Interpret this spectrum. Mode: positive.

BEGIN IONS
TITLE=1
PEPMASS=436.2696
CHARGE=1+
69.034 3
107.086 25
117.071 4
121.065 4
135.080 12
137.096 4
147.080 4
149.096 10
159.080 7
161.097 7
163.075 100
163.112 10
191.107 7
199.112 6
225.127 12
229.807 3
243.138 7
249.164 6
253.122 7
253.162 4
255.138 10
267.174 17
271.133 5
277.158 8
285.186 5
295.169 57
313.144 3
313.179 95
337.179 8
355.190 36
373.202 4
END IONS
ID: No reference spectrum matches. No confident formula. Small ions: 163.112 C11H15O+, 107.086 C8H11+. Observed at 5.4 min.

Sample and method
Source: Euphorbia jansenvillensis
MS platform: Orbitrap Fusion
Material: leaf
Setting: botanical garden, adult live plants
Dataset: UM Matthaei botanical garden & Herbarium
